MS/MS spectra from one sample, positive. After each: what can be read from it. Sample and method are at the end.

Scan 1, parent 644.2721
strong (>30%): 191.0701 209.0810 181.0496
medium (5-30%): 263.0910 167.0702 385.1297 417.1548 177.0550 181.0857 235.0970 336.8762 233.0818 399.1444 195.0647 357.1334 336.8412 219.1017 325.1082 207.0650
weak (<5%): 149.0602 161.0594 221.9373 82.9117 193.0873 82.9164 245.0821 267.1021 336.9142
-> Likely formula C33H38O12 ([M+NH4]+, ion C33H42NO12+). Eluted at 297 s.
Peak formulas, by exact mass: 149.0602: C9H9O2+; 161.0594: C10H9O2+; 167.0702: C9H11O3+; 177.0550: C10H9O3+; 181.0496: C9H9O4+; 181.0857: C10H13O3+; 191.0701: C11H11O3+; 193.0873: C11H13O3+; 195.0647: C10H11O4+; 207.0650: C11H11O4+; 209.0810: C11H13O4+; 219.1017: C13H15O3+; 233.0818: C13H13O4+; 235.0970: C13H15O4+; 245.0821: C14H13O4+; 263.0910: C14H15O5+; 267.1021: C17H15O3+; 325.1082: C19H17O5+; 357.1334: C20H21O6+; 385.1297: C21H21O7+; 399.1444: C22H23O7+; 417.1548: C22H25O8+

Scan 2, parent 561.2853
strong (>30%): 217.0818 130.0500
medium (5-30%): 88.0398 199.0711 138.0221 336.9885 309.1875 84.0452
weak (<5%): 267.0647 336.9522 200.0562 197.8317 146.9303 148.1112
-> By mass alone: 130.0500 C5H8NO3+, 88.0398 C3H6NO2+, 84.0452 C4H6NO+. No formula scored well. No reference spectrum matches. Eluted at 343 s.

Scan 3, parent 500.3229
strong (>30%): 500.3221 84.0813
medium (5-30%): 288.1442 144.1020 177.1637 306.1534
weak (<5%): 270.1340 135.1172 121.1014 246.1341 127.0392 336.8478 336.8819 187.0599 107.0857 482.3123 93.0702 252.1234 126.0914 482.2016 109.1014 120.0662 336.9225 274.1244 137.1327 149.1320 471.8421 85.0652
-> Ranked ion formulas (unconfirmed): C26H46NO8+ 0.88. If right, neutral C26H45NO8, [M+H]+. If C26H46NO8+: fragments: 288.1442 C13H22NO6+, 270.1340 C13H20NO5+, 246.1341 C11H20NO5+, 187.0599 C8H11O5+, 177.1637 C13H21+, 144.1020 C7H14NO2+, 135.1172 C10H15+, 127.0392 C6H7O3+, 121.1014 C9H13+, 107.0857 C8H11+, 84.0813 C5H10N+. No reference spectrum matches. Eluted at 271 s.

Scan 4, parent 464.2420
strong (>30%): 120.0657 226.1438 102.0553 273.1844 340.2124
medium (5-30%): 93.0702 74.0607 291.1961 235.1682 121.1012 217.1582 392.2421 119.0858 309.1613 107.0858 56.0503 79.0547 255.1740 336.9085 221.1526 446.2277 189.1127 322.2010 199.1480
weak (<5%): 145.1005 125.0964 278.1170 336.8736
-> By mass alone: 121.1012 C9H13+, 120.0657 C4H10NO3+, 119.0858 C9H11+, 107.0858 C8H11+, 102.0553 C4H8NO2+, 93.0702 C7H9+, 79.0547 C6H7+, 74.0607 C3H8NO+, 56.0503 C3H6N+. Ranked ion formulas (unconfirmed): C20H38N3O7S+ 0.10. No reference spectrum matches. Eluted at 329 s.

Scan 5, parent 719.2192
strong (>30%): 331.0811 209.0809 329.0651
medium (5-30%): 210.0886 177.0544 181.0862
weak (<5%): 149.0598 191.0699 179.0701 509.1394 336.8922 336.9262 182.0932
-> Ion formula probably C34H39O17+. Eluted at 326 s.
Peak formulas, by exact mass: 149.0598: C9H9O2+; 177.0544: C10H9O3+; 181.0862: C10H13O3+; 209.0809: C11H13O4+; 329.0651: C17H13O7+; 331.0811: C17H15O7+

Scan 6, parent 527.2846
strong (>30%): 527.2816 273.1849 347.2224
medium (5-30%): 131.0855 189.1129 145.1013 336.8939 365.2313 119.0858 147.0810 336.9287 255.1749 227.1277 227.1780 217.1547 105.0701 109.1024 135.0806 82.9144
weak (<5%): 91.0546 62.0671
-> Mass differences fit C6H10O5 to 365.2313, C6H12O6 to 347.2224. Ranked ion formulas (unconfirmed): C27H43O10+ 0.59. If C27H43O10+: main product ions: 365.2313 C21H33O5+, 347.2224 C21H31O4+, 273.1849 C18H25O2+, 255.1749 C18H23O+, 227.1277 C12H19O4+, 189.1129 C9H17O4+, 147.0810 C10H11O+, 145.1013 C11H13+, 135.0806 C9H11O+, 131.0855 C10H11+, 119.0858 C9H11+, 109.1024 C8H13+, 105.0701 C8H9+, 91.0546 C7H7+. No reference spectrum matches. Eluted at 329 s.

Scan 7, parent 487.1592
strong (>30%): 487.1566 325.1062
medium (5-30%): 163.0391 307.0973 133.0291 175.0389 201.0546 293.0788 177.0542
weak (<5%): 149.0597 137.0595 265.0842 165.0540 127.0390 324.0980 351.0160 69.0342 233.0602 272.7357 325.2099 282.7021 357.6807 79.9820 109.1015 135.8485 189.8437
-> Mass differences fit C6H10O5 to 325.1062, C6H12O6 to 307.0973. No formula scored well. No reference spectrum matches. Eluted at 303 s.

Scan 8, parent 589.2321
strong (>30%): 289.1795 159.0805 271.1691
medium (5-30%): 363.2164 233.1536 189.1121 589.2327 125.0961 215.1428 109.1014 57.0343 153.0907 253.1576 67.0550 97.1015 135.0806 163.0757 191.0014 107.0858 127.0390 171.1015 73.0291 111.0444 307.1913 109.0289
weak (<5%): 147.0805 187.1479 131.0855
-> By mass alone: 111.0444 C6H7O2+, 109.1014 C8H13+, 109.0289 C6H5O2+, 107.0858 C8H11+, 97.1015 C7H13+, 73.0291 C3H5O2+, 67.0550 C5H7+, 57.0343 C3H5O+. No formula scored well. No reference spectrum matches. Eluted at 353 s.

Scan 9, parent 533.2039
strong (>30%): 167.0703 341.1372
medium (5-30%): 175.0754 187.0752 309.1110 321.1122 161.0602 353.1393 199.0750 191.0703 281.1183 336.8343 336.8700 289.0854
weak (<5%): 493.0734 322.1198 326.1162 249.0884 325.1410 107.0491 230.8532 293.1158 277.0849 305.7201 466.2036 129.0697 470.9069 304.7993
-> [M+H-H2O]+ of C27H34O12; a weak lead is COc1cc(C2Oc3c(OC)cc(C=CCO)cc3C2COC2OC(CO)C(O)C(O)C2O)cc(OC)c1O or something close to it. Likely class: 2-arylbenzofuran flavonoids. Eluted at 267 s.
Peak formulas, by exact mass: 161.0602: C10H9O2+; 167.0703: C9H11O3+; 175.0754: C11H11O2+; 187.0752: C12H11O2+; 191.0703: C11H11O3+; 199.0750: C13H11O2+; 281.1183: C18H17O3+; 289.0854: C19H13O3+; 321.1122: C20H17O4+; 353.1393: C21H21O5+

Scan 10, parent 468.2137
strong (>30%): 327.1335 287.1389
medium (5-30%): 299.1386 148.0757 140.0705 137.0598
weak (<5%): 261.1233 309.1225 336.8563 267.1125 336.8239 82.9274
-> Ranked ion formulas (unconfirmed): C25H30N3O6+ 0.29. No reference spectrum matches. Eluted at 274 s.

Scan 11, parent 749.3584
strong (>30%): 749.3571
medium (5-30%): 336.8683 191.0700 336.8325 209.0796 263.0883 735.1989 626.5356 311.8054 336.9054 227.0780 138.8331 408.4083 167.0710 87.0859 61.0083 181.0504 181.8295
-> Ion formula probably C33H58NaO17+. This ion alone may not settle the call. Eluted at 298 s.

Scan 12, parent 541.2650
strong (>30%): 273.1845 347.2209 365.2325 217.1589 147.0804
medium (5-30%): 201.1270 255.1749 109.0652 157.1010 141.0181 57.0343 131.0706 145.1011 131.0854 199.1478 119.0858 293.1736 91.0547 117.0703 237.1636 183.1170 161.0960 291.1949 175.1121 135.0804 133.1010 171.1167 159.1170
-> Ion formula probably C27H41O11+. Eluted at 355 s.
Peak formulas, by exact mass: 57.0343: C3H5O+; 91.0547: C7H7+; 109.0652: C7H9O+; 117.0703: C9H9+; 119.0858: C9H11+; 131.0706: C6H11O3+; 131.0854: C10H11+; 133.1010: C10H13+; 135.0804: C9H11O+; 141.0181: C6H5O4+; 145.1011: C11H13+; 147.0804: C10H11O+; 157.1010: C12H13+; 159.1170: C12H15+; 161.0960: C11H13O+; 171.1167: C13H15+; 175.1121: C12H15O+; 183.1170: C14H15+; 199.1478: C15H19+; 201.1270: C14H17O+; 217.1589: C15H21O+; 237.1636: C18H21+; 255.1749: C18H23O+; 273.1845: C18H25O2+; 291.1949: C18H27O3+; 347.2209: C21H31O4+; 365.2325: C21H33O5+

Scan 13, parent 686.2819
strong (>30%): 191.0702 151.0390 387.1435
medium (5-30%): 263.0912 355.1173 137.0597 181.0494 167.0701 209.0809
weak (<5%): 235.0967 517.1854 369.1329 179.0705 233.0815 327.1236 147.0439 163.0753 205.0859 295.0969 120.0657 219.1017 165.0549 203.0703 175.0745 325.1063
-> Ranked ion formulas (unconfirmed): C35H44NO13+ 0.43. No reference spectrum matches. Eluted at 308 s.

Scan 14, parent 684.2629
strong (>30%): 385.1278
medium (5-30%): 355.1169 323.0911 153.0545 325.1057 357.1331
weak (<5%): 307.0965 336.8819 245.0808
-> Ranked ion formulas (unconfirmed): C28H47NO16P+ 0.37; C33H43NNaO13+ 0.11. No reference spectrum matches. Eluted at 313 s.

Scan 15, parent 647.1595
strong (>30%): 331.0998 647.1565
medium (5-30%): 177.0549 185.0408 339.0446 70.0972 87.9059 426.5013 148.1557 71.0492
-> [M+Na]+ of C28H32O16; probably isorhamnetin-3-O-rutinoside, COc1cc(-c2oc3cc(O)cc(O)c3c(=O)c2OC2OC(COC3OC(C)C(O)C(O)C3O)C(O)C(O)C2O)ccc1O or a near isomer. Likely class: Flavonoids. Eluted at 270 s.
Peak formulas, by exact mass: 71.0492: C4H7O+; 177.0549: C10H9O3+; 331.0998: C12H20NaO9+; 647.1565: C28H32NaO16+ (precursor)

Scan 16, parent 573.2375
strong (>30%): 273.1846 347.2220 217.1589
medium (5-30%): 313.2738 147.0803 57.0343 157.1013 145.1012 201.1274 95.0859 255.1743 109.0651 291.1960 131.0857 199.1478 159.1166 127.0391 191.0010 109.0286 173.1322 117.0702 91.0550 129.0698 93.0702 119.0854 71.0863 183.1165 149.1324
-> Ranked ion formulas (unconfirmed): C23H41O16+ 0.67. If right, neutral C23H40O16, [M+H]+. If C23H41O16+: fragments: 347.2220 C21H31O4+, 291.1960 C18H27O3+, 273.1846 C18H25O2+, 255.1743 C18H23O+, 217.1589 C15H21O+, 201.1274 C14H17O+, 199.1478 C15H19+, 183.1165 C14H15+, 173.1322 C13H17+, 159.1166 C12H15+, 157.1013 C12H13+, 149.1324 C11H17+, 147.0803 C10H11O+, 145.1012 C11H13+, 131.0857 C10H11+, 129.0698 C10H9+, 127.0391 C6H7O3+, 119.0854 C9H11+, 117.0702 C9H9+, 109.0651 C7H9O+, 109.0286 C6H5O2+, 95.0859 C7H11+, 93.0702 C7H9+, 91.0550 C7H7+, 71.0863 C5H11+, 57.0343 C3H5O+. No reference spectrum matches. Eluted at 337 s.

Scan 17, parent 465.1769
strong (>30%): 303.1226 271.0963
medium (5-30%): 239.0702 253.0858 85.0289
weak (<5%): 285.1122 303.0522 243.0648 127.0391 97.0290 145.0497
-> Ion formula probably C23H29O10+. Eluted at 302 s.
Peak formulas, by exact mass: 85.0289: C4H5O2+; 239.0702: C15H11O3+; 253.0858: C16H13O3+; 271.0963: C16H15O4+; 285.1122: C17H17O4+; 303.1226: C17H19O5+

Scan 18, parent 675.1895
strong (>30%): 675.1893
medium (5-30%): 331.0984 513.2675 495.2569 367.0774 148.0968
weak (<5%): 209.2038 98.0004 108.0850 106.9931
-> Composition C30H36NaO16+; not identified further. This scan alone may not settle the call. Eluted at 317 s.

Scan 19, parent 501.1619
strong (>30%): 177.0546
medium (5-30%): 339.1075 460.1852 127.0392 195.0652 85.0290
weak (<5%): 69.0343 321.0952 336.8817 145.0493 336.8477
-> Likely formula C22H30O14 ([M+H-H2O]+, ion C22H29O13+). Eluted at 278 s.
Possible structures for C22H30O14 [M+H-H2O]+ (probability): Sibiricose A5, COc1cc(C=CC(=O)OC2C(O)C(CO)OC2(CO)OC2OC(CO)C(O)C(O)C2O)ccc1O: 0.08; Arillatose B, COc1cc(C=CC(=O)OCC2OC(OC3(CO)OC(CO)C(O)C3O)C(O)C(O)C2O)ccc1O: 0.06; something else: 0.86
Peak formulas, by exact mass: 85.0290: C4H5O2+; 127.0392: C6H7O3+; 177.0546: C10H9O3+; 195.0652: C10H11O4+; 339.1075: C16H19O8+

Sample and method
Sample origin: Lathyrus latifolius
MS platform: Orbitrap Fusion
Study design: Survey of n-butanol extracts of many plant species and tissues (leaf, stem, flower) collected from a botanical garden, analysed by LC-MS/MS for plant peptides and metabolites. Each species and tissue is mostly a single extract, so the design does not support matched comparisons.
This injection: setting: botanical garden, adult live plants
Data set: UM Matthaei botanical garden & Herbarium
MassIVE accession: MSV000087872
